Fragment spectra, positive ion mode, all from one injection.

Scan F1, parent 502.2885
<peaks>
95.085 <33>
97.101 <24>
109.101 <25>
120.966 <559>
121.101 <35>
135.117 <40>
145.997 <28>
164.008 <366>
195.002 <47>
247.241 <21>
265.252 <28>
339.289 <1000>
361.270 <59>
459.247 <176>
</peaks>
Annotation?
Ion C23H46NNaO7P+, likely [M+Na]+ of C23H46NO7P; structure open. RT = 19.0 min.
Peak assignments: 164.008 = C2H8NNaO4P+ | 195.002 = C3H9NaO6P+ | 339.289 = C21H39O3+ | 361.270 = C21H38NaO3+ | 459.247 = C21H41NaO7P+

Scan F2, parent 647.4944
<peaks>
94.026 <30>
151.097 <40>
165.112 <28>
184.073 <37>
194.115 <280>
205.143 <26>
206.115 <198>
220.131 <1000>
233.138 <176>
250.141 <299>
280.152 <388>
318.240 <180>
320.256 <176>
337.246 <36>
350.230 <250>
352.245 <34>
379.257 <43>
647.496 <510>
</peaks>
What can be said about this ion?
Ion C36H68N2NaO6+, likely [M+Na]+ of C36H68N2O6; structure open. RT = 18.2 min.
Peak assignments: 194.115 = C9H17NNaO2+ | 206.115 = C10H17NNaO2+ | 220.131 = C11H19NNaO2+ | 233.138 = C11H21O5+ | 250.141 = C12H21NNaO3+ | 280.152 = C13H23NNaO4+ | 318.240 = C18H33NNaO2+ | 320.256 = C18H35NNaO2+ | 350.230 = C18H33NNaO4+ | 379.257 = C19H36N2NaO4+ | 647.496 = C36H68N2NaO6+ (precursor)

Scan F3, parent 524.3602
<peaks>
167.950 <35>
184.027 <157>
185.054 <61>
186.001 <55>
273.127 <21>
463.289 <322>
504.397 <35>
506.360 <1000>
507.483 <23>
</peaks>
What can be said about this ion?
Tentative composition C26H53NO7P+. The selected precursor is its M+2 isotope peak. RT = 18.9 min

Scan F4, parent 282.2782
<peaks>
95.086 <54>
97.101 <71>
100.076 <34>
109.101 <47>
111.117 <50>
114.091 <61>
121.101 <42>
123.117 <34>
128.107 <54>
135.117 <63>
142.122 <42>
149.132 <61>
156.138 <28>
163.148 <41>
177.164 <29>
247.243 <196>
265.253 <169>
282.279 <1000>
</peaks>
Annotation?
Tentatively the lipid FA 18:1 amide (C18H35NO, [M+H]+). RT = 18.4 min.
Peak assignments: 95.086 = C7H11+ | 97.101 = C7H13+ | 100.076 = C5H10NO+ | 109.101 = C8H13+ | 111.117 = C8H15+ | 114.091 = C6H12NO+ | 121.101 = C9H13+ | 123.117 = C9H15+ | 128.107 = C7H14NO+ | 135.117 = C10H15+ | 142.122 = C8H16NO+ | 149.132 = C11H17+ | 156.138 = C9H18NO+ | 247.243 = C18H31+ | 265.253 = C18H33O+ | 282.279 = C18H36NO+ (precursor)

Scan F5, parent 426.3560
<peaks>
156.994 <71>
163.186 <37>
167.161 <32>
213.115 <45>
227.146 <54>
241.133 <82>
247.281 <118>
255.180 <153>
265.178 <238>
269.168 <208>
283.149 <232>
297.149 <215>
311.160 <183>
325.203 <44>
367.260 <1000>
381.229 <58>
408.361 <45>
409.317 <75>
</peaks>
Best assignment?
Tentative composition C25H48NO4+. Much of the strong signal is not assigned to this ion. RT = 17.7 min

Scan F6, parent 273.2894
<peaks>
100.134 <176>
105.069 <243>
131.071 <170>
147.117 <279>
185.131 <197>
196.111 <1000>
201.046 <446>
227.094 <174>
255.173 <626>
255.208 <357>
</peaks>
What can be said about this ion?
No confident formula. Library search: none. RT = 18.1 min

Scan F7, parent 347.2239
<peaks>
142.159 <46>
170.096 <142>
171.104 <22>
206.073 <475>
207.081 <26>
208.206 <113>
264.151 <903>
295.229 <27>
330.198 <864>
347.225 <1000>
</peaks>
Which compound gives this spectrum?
Tentative composition C21H32ClN2+. RT = 19.1 min.
Peak assignments: 142.159 = C9H20N+ | 170.096 = C12H12N+ | 206.073 = C12H13ClN+ | 208.206 = C14H26N+ | 264.151 = C16H23ClN+ | 330.198 = C21H29ClN+ | 347.225 = C21H32ClN2+ (precursor)

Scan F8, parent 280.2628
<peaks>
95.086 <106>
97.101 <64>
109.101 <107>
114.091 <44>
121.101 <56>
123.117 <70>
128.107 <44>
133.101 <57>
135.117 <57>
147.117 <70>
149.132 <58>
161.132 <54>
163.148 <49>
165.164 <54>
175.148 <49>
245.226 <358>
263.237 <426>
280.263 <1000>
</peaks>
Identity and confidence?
Likely the lipid FA 18:2 amide (C18H33NO, [M+H]+). RT = 19.1 min.
Peak assignments: 95.086 = C7H11+ | 97.101 = C7H13+ | 109.101 = C8H13+ | 114.091 = C6H12NO+ | 121.101 = C9H13+ | 123.117 = C9H15+ | 128.107 = C7H14NO+ | 133.101 = C10H13+ | 135.117 = C10H15+ | 147.117 = C11H15+ | 149.132 = C11H17+ | 163.148 = C12H19+ | 165.164 = C12H21+ | 245.226 = C18H29+ | 263.237 = C18H31O+ | 280.263 = C18H34NO+ (precursor)

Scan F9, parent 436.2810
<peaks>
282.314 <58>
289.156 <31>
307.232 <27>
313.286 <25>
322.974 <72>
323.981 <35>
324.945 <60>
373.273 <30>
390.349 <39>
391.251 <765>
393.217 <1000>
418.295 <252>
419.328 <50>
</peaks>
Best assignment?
The ion is C21H43NO6P+. A better scan would help confirm this. Much of the strong signal is not assigned to this ion. RT = 18.8 min

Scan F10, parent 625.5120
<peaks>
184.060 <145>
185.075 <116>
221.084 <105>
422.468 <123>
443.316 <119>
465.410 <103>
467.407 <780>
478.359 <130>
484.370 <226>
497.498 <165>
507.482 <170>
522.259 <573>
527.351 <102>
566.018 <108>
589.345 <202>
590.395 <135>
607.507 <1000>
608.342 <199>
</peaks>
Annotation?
Tentative composition C36H69N2O6+. Another ion of the same compound would help confirm this. RT = 17.7 min

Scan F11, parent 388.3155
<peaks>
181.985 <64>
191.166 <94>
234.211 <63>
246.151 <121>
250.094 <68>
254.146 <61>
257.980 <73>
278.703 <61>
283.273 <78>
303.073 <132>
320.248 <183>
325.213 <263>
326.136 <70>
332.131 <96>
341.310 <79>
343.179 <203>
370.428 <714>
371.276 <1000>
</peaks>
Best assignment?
Tentative composition C20H42N3O4+. A better scan would help confirm this. RT = 18.3 min

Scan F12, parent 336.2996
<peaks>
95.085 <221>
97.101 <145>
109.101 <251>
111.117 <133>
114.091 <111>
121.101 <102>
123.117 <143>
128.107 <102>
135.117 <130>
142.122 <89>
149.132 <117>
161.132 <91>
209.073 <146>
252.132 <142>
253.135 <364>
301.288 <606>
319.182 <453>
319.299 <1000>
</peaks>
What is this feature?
Low-mass fragments fit 161.132 C12H17+, 149.132 C11H17+, 142.122 C8H16NO+, 135.117 C10H15+, 123.117 C9H15+, 121.101 C9H13+, 114.091 C6H12NO+, 111.117 C8H15+, 109.101 C8H13+, 97.101 C7H13+, 95.085 C7H11+. No confident formula. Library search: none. RT = 19.1 min

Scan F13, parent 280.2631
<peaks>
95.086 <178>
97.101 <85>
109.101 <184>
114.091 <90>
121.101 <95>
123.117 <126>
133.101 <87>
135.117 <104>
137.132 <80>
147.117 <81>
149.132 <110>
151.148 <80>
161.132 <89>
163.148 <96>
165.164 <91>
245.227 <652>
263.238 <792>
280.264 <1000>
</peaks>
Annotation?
Ion C18H34NO+, likely [M+H]+ of C18H33NO; structure open. Class: Fatty Acyls. RT = 18.1 min.
Peak assignments: 95.086 = C7H11+ | 97.101 = C7H13+ | 109.101 = C8H13+ | 114.091 = C6H12NO+ | 121.101 = C9H13+ | 123.117 = C9H15+ | 133.101 = C10H13+ | 135.117 = C10H15+ | 137.132 = C10H17+ | 147.117 = C11H15+ | 149.132 = C11H17+ | 151.148 = C11H19+ | 163.148 = C12H19+ | 165.164 = C12H21+ | 245.227 = C18H29+ | 263.238 = C18H31O+ | 280.264 = C18H34NO+ (precursor)

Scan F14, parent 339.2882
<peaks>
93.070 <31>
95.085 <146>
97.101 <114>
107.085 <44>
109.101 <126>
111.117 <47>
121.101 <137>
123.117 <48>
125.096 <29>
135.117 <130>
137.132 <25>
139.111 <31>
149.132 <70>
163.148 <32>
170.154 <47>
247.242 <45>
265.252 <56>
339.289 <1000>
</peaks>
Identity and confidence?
Ion C21H39O3+, likely [M+H-H2O]+ of C21H40O4; structure open. RT = 18.7 min.
Peak assignments: 93.070 = C7H9+ | 95.085 = C7H11+ | 97.101 = C7H13+ | 107.085 = C8H11+ | 109.101 = C8H13+ | 111.117 = C8H15+ | 121.101 = C9H13+ | 123.117 = C9H15+ | 125.096 = C8H13O+ | 135.117 = C10H15+ | 137.132 = C10H17+ | 139.111 = C9H15O+ | 149.132 = C11H17+ | 163.148 = C12H19+ | 247.242 = C18H31+ | 265.252 = C18H33O+ | 339.289 = C21H39O3+ (precursor)

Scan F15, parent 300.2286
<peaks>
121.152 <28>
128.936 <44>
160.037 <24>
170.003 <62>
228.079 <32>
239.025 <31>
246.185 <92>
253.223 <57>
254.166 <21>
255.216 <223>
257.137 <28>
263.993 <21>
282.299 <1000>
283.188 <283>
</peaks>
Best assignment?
The ion is C18H31NNaO+. Another ion of the same compound would help confirm this. RT = 19.0 min

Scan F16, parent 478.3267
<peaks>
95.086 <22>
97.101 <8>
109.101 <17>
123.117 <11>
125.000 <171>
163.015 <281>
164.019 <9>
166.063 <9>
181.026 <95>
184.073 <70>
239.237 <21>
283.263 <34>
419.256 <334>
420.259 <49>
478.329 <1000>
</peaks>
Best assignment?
Likely the lipid LPC O-16:2 (C24H48NO6P, [M+H]+). RT = 17.9 min.
Peak assignments: 95.086 = C7H11+ | 109.101 = C8H13+ | 125.000 = C2H6O4P+ | 163.015 = C5H8O4P+ | 181.026 = C5H10O5P+ | 184.073 = C5H15NO4P+ | 239.237 = C16H31O+ | 283.263 = C18H35O2+ | 419.256 = C21H40O6P+ | 478.329 = C24H49NO6P+ (precursor)

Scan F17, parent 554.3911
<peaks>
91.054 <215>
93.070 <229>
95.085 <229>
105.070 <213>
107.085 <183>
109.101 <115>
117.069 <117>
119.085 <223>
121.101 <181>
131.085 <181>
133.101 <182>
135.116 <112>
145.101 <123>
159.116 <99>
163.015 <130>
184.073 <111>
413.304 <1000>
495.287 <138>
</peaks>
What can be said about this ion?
Low-mass fragments fit 145.101 C11H13+, 135.116 C10H15+, 133.101 C10H13+, 131.085 C10H11+, 121.101 C9H13+, 119.085 C9H11+, 117.069 C9H9+, 109.101 C8H13+, 107.085 C8H11+, 105.070 C8H9+, 95.085 C7H11+, 93.070 C7H9+, 91.054 C7H7+. Commonly read as 91.054 (benzyl or tropylium), though other structures fit. No confident formula. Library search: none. RT = 17.9 min

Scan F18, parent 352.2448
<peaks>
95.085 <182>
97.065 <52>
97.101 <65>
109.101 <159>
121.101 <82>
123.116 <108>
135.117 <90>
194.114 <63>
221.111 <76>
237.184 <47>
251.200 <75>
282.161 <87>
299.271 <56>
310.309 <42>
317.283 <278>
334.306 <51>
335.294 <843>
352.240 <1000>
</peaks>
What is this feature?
Low-mass fragments fit 135.117 C10H15+, 123.116 C9H15+, 121.101 C9H13+, 109.101 C8H13+, 97.101 C7H13+, 97.065 C6H9O+, 95.085 C7H11+. No confident formula. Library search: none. RT = 18.4 min

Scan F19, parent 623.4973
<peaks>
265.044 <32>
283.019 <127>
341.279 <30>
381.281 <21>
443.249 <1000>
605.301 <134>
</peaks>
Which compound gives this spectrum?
Tentative composition C36H67N2O6+. Another ion of the same compound would help confirm this. Much of the strong signal is not assigned to this ion. RT = 18.8 min

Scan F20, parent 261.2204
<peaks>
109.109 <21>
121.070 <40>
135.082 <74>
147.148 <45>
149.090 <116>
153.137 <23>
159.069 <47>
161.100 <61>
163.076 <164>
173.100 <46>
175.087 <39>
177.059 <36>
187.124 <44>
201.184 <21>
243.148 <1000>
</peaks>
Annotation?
The ion is C18H29O+. A better scan would help confirm this. Much of the strong signal is not assigned to this ion. RT = 18.5 min

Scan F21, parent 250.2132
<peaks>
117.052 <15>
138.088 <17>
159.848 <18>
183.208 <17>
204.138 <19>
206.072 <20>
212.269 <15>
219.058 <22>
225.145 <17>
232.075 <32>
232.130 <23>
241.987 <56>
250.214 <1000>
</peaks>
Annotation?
Tentative composition C14H29NNaO+. Another ion of the same compound would help confirm this. RT = 17.7 min

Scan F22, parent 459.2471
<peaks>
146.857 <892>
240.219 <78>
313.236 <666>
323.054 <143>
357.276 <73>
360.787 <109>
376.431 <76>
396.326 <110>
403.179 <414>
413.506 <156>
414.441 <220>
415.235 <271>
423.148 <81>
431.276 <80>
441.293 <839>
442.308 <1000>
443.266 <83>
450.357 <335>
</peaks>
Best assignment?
Tentative composition C21H41NaO7P+. A better scan would help confirm this. RT = 18.1 min

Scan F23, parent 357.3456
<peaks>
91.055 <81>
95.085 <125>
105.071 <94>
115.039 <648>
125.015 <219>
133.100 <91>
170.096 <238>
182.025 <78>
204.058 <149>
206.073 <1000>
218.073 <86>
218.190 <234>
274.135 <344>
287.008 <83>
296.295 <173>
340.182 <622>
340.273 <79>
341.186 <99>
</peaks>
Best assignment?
Low-mass fragments fit 115.039 C5H7O3+, 95.085 C7H11+, 91.055 C7H7+. No confident formula. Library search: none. RT = 18.3 min

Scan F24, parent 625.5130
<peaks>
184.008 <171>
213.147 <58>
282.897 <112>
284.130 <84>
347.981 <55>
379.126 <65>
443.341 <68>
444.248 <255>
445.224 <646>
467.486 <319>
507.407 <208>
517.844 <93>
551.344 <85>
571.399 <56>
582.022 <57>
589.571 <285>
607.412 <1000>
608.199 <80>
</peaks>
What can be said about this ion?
Tentative composition C36H69N2O6+. Another ion of the same compound would help confirm this. Much of the strong signal is not assigned to this ion. RT = 18.7 min

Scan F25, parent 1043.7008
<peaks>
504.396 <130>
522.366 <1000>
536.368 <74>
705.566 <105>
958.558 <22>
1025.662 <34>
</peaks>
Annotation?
The ion is C52H105N2O14P2+. Another ion of the same compound would help confirm this. Much of the strong signal is not assigned to this ion. RT = 18.2 min

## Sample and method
Organism or sample type: Mus musculus
MS platform: LTQ Orbitrap Velos
Preparation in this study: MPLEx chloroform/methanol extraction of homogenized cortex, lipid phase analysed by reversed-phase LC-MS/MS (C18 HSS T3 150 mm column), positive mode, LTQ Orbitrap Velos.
Sample: time: 4 days; treatment: mock (PBS); extract: MPLEx chloroform/methanol, lipid phase; strain: C57BL/6J; material: brain cortex; method: LC-MS/MS lipidomics, positive mode, C18 150 mm
Dataset: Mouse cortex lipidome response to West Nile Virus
Tags: omics, lipidomics, WNV
